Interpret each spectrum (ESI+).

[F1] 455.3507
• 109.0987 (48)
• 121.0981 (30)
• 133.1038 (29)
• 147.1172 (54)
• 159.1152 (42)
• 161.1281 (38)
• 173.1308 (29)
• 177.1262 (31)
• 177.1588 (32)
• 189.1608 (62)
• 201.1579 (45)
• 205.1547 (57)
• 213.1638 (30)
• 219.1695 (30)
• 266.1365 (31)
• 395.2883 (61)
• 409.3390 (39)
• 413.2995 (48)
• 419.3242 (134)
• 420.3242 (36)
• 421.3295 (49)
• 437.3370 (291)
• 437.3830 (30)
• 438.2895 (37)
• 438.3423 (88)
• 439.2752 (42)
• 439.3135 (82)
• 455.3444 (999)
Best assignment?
Ranked ion formulas (unconfirmed): C25H47N2O5+ (79% of fragment height); C28H48NaO3+ (75% of fragment height). Precursor loses H2O to 437.3370, C3H6 to 413.2995. It comes off at 439 s.

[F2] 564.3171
• 83.0485 (791) "C5H7O+"
• 135.0800 (89) "C9H11O+"
• 149.0943 (118) "C10H13O+"
• 161.0948 (68) "C11H13O+"
• 177.0891 (71) "C11H13O2+"
• 191.1037 (182)
• 201.1259 (77) "C14H17O+"
• 225.1235 (114)
• 225.1595 (111)
• 231.1351 (82) "C15H19O2+"
• 239.1395 (94)
• 239.1754 (77)
• 249.1597 (146)
• 253.1538 (104)
• 263.1256 (85) "C15H19O4+"
• 267.1706 (503)
• 271.1647 (97)
• 277.1527 (120)
• 285.1805 (152)
• 295.1653 (525) "C20H23O2+"
• 296.1677 (83)
• 313.1758 (441) "C20H25O3+"
• 327.1898 (207)
• 355.1867 (153) "C22H27O4+"
• 373.1962 (184) "C22H29O5+ loss of C8H17NO4"
• 387.2097 (94)
• 515.2573 (999) "C29H39O8+ loss of CH7NO"
• 516.2584 (167)
Identity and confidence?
Tentative composition C30H46NO9+. Likely class: Prenol lipids. It comes off at 441 s.

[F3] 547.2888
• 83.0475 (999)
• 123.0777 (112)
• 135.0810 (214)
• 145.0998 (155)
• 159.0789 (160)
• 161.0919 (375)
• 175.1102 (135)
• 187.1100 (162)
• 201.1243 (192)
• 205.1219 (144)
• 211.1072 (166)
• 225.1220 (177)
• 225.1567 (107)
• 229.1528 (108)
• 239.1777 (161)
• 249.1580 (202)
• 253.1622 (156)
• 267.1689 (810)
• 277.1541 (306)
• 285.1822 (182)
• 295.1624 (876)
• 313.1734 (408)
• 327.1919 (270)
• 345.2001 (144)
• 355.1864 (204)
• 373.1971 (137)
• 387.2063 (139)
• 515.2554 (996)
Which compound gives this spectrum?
Unknown. It comes off at 444 s.

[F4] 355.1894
• 91.0556 (65) "C7H7+"
• 95.0457 (70)
• 129.0666 (72)
• 143.0840 (58) "C11H11+"
• 171.1153 (72) "C13H15+ loss of C9H12O4"
• 173.0950 (74) "C12H13O+ loss of C10H14O3"
• 195.1160 (101) "C15H15+ loss of C7H12O4"
• 197.1238 (98)
• 207.1136 (135)
• 211.1106 (113) "C15H15O+ loss of C7H12O3"
• 211.1462 (113) "C16H19+ loss of C6H8O4"
• 223.1523 (69)
• 225.1223 (311)
• 227.1422 (74) "C16H19O+ loss of C6H8O3"
• 237.1237 (140)
• 239.1056 (69) "C16H15O2+ loss of C6H12O2"
• 239.1377 (224)
• 249.1598 (104)
• 251.1407 (135) "C18H19O+ loss of C4H8O3"
• 253.1241 (98) "C17H17O2+ loss of C5H10O2"
• 253.1558 (223) "C18H21O+ loss of C4H6O3"
• 267.1685 (547)
• 277.1582 (243) "C20H21O+ loss of C2H6O3"
• 295.1662 (999) "C20H23O2+ loss of C2H4O2"
• 296.1685 (136)
• 313.1728 (291)
• 339.2884 (57)
• 355.1856 (351) "precursor"
Which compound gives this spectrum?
Tentative composition C22H27O4+. It comes off at 445 s.

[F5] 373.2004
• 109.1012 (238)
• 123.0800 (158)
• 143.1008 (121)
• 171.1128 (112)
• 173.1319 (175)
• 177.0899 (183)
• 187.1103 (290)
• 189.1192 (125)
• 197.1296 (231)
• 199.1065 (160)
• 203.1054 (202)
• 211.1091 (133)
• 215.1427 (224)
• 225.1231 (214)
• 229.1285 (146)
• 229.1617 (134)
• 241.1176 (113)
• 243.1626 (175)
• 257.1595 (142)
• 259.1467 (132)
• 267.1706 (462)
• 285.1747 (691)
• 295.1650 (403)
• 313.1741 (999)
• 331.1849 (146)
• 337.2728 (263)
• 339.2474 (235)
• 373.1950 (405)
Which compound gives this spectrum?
Ion formula C22H29O5+; adduct and structure open. A better scan would help confirm this. Some main peaks are unassigned, so the spectrum may be mixed. It comes off at 445 s.

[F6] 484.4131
• 84.0790 (78) "C5H10N+"
• 95.0835 (25) "C7H11+"
• 109.0995 (366) "C8H13+"
• 123.1165 (31)
• 126.0899 (327) "C7H12NO+"
• 127.0932 (38)
• 135.1186 (27)
• 147.0800 (18) "C10H11O+"
• 149.1296 (17)
• 161.1311 (20)
• 163.1470 (30)
• 187.1441 (22)
• 191.1813 (52)
• 205.1880 (35)
• 207.1709 (161)
• 217.1899 (80)
• 325.2925 (26)
• 343.2916 (17)
• 407.3653 (35) "C30H47+ loss of C2H7NO2"
• 425.3735 (316) "C30H49O+ loss of C2H5NO"
• 426.3787 (53)
• 449.3010 (39)
• 465.3315 (18)
• 466.4033 (68) "C32H52NO+ loss of H2O"
• 467.2617 (25)
• 467.3099 (179)
• 468.2806 (19)
• 484.4077 (999)
Identity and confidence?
Ion C32H54NO2+, likely [M+H]+ of C32H53NO2; structure open. It comes off at 446 s.

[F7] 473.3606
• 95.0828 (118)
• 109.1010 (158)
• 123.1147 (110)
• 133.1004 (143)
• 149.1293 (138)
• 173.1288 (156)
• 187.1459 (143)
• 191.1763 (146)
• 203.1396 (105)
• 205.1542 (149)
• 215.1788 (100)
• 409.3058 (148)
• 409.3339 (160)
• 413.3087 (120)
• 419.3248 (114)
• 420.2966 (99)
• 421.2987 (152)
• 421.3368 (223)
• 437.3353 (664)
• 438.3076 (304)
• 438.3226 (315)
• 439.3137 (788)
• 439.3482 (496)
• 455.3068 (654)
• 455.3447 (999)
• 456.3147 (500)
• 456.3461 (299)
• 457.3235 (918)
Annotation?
Precursor loses H2O + NH3 to 438.3226, 2 H2O to 437.3353, 3 H2O to 419.3248. It comes off at 453 s.

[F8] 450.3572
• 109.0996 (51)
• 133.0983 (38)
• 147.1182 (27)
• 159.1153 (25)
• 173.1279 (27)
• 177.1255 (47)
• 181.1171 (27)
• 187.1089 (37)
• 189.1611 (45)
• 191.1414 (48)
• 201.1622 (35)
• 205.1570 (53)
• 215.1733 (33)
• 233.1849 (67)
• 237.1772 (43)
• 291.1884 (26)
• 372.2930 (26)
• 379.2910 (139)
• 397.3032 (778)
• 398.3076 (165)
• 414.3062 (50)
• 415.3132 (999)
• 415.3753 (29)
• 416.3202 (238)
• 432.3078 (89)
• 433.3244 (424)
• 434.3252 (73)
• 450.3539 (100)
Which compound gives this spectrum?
Ion formula C27H48NO4+; adduct and structure open. A better scan would help confirm this. Some main peaks are unassigned, so the spectrum may be mixed. It comes off at 457 s.

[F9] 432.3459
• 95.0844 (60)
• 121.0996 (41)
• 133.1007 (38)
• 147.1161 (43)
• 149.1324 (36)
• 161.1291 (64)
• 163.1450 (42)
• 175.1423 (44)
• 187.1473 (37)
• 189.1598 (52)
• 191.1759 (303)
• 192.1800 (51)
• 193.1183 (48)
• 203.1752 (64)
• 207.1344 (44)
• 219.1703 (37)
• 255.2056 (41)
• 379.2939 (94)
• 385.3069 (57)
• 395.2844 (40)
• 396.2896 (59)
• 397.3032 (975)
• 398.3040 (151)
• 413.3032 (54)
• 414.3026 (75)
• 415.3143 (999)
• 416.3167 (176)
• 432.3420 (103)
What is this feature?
Tentative composition C27H46NO3+. Another ion of the same compound would help confirm this. It comes off at 457 s.

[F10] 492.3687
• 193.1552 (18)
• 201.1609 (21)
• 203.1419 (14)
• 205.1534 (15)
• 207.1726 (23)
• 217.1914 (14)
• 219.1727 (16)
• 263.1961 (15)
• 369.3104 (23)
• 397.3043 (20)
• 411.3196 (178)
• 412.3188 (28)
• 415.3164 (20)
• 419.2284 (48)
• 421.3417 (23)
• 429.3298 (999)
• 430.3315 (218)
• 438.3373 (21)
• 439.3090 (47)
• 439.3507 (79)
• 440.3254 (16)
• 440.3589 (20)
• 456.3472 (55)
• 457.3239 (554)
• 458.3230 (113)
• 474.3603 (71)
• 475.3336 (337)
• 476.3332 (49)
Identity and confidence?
Unknown. It comes off at 460 s.

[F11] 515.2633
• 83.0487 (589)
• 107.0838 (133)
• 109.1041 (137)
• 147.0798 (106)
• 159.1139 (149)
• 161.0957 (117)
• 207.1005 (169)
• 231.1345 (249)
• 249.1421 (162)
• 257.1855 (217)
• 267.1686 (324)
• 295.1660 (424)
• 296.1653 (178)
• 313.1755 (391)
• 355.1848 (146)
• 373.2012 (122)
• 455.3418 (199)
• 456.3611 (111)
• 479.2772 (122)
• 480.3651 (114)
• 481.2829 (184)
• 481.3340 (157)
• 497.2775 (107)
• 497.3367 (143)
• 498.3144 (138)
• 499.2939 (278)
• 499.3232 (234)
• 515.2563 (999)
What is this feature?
Tentative composition C29H39O8+. A better scan would help confirm this. It comes off at 460 s.

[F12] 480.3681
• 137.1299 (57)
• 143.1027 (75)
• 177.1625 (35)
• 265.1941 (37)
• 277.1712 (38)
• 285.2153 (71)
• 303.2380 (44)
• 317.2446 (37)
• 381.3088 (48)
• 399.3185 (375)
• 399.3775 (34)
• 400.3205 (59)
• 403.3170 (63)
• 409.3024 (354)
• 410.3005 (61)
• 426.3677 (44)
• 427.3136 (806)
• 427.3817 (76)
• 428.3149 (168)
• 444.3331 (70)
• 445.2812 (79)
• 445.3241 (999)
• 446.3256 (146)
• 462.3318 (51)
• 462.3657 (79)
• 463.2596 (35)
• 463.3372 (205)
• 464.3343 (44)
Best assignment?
Tentative composition C28H50NO5+. It comes off at 463 s.

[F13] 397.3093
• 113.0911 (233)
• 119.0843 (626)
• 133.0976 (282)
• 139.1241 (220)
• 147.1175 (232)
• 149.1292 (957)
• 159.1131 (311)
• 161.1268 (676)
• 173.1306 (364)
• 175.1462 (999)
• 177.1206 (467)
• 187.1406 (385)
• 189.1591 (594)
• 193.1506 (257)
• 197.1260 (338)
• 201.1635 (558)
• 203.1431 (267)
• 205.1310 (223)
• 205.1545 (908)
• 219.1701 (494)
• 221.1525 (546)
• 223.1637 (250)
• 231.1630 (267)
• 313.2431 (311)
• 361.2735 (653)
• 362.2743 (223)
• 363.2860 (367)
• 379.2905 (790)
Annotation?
Fragments with one fitting formula: 139.1241 C8H15N2+. It comes off at 464 s.

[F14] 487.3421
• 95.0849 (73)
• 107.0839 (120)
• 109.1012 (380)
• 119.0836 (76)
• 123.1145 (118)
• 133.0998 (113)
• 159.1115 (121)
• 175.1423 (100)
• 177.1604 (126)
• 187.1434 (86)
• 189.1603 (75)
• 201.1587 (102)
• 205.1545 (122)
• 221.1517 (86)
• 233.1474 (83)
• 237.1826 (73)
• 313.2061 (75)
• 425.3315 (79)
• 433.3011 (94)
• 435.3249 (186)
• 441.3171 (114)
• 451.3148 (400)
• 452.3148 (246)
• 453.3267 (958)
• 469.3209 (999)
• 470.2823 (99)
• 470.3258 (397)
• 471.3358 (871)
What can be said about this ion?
Ion formula C30H47O5+; adduct and structure open. Another ion of the same compound would help confirm this. Some main peaks are unassigned, so the spectrum may be mixed. It comes off at 465 s.

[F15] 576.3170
• 83.0475 (481) "C5H7O+"
• 147.1113 (66)
• 161.1272 (112)
• 187.1105 (75) "C13H15O+"
• 199.1088 (231)
• 211.1028 (64)
• 213.1210 (191)
• 217.1181 (288)
• 225.1227 (81)
• 227.1400 (147) "C16H19O+"
• 237.1271 (97) "C17H17O+"
• 251.1759 (134)
• 253.1518 (190)
• 255.1685 (87)
• 259.1303 (138) "C16H19O3+"
• 269.1866 (334) "C19H25O+"
• 279.1703 (440)
• 283.1607 (94)
• 297.1781 (999)
• 298.1803 (160)
• 315.1904 (137)
• 339.1899 (220)
• 357.1999 (853)
• 358.1988 (75) "C21H28NO4+"
• 397.2286 (261)
• 399.2105 (257)
• 459.2253 (135)
• 499.2585 (270)
Identity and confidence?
Ion formula C31H46NO9+; adduct and structure open. A better scan would help confirm this. It comes off at 466 s.

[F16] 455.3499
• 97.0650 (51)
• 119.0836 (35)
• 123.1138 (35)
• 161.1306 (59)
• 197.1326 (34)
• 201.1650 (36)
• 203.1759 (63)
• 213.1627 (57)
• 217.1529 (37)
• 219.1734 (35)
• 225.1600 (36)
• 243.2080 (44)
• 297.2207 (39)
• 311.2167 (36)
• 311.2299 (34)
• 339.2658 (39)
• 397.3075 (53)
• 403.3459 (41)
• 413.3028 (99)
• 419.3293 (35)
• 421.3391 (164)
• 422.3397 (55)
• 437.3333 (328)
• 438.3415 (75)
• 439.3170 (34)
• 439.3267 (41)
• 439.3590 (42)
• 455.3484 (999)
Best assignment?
Tentative composition C30H47O3+. It comes off at 470 s.

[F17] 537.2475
• 105.0329 (999) "C7H5O+"
• 109.1003 (89) "C8H13+"
• 159.1147 (72) "C12H15+"
• 165.0908 (101) "C10H13O2+"
• 171.1185 (85) "C13H15+"
• 187.1136 (64)
• 189.1265 (62) "C13H17O+"
• 197.1316 (106) "C15H17+"
• 201.1330 (180)
• 211.1143 (93)
• 213.1267 (64) "C15H17O+"
• 215.1435 (64) "C15H19O+"
• 225.1252 (125) "C16H17O+"
• 225.1596 (77)
• 229.1566 (202) "C16H21O+"
• 239.1445 (109) "C17H19O+"
• 249.1647 (113) "C19H21+"
• 257.1540 (75) "C17H21O2+"
• 257.1591 (96)
• 257.1875 (304) "C18H25O+"
• 267.1730 (289) "C19H23O+"
• 277.1589 (84) "C20H21O+"
• 285.1827 (173) "C19H25O2+"
• 295.1701 (342) "C20H23O2+"
• 313.1778 (344) "C20H25O3+"
• 355.1897 (89) "C22H27O4+ loss of C9H10O4"
• 501.3285 (108)
• 537.2451 (392) "precursor"
What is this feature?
Tentative composition C31H37O8+. It comes off at 475 s.

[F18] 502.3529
• 89.0597 (44)
• 95.0847 (38)
• 127.1130 (44) "C8H15O+"
• 147.1163 (70) "C11H15+"
• 167.9928 (381)
• 181.1268 (47)
• 185.1333 (47) "C14H17+"
• 191.1887 (58)
• 209.1574 (56)
• 243.1736 (62) "C17H23O+"
• 301.2110 (40)
• 315.2305 (48) "C21H31O2+ loss of C9H17NO3"
• 421.3061 (53) "C29H41O2+ loss of CH7NO3"
• 425.2990 (73)
• 439.3145 (82)
• 449.3096 (226)
• 449.3773 (38)
• 450.2993 (66) "C29H40NO3+ loss of CH8O2"
• 451.3172 (62)
• 466.3027 (41)
• 467.3143 (600) "C30H43O4+ loss of H2O + NH3"
• 468.3192 (173)
• 469.3363 (65)
• 484.3213 (156)
• 484.3363 (187) "C30H46NO4+ loss of H2O"
• 485.3244 (999) "C30H45O5+ loss of NH3"
• 486.3339 (139)
• 502.3558 (510) "precursor"
Best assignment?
Tentative composition C30H48NO5+. It comes off at 479 s.

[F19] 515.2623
• 83.0486 (786) "C5H7O+"
• 133.1054 (283)
• 183.1158 (190) "C14H15+"
• 201.1341 (226)
• 207.1484 (177)
• 213.1338 (156)
• 215.1235 (128)
• 215.1445 (190) "C15H19O+"
• 221.1347 (144)
• 227.1469 (342)
• 229.1193 (146) "C15H17O2+"
• 229.1610 (416)
• 230.1690 (131)
• 233.1871 (174) "C16H25O+"
• 239.1487 (136) "C10H23O6+"
• 240.1551 (174)
• 257.1542 (177) "C17H21O2+"
• 267.1738 (792) "C19H23O+"
• 268.1752 (157)
• 277.1594 (298) "C20H21O+"
• 285.1848 (611) "C19H25O2+"
• 295.1722 (572) "C13H27O7+"
• 313.1834 (999) "C13H29O8+"
• 314.1809 (178)
• 355.1978 (226)
• 481.3667 (133)
• 497.3618 (273)
• 499.3509 (311)
Best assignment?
Tentative composition C29H39O8+. It comes off at 486 s.

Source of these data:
Source given for the study: eudicotyledons
MS platform: Maxis II q-TOF
Preparation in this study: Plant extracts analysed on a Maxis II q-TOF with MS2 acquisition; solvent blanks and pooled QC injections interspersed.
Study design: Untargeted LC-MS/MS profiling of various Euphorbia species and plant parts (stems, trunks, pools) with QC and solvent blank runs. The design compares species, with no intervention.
Project: Various plant parts
Accession: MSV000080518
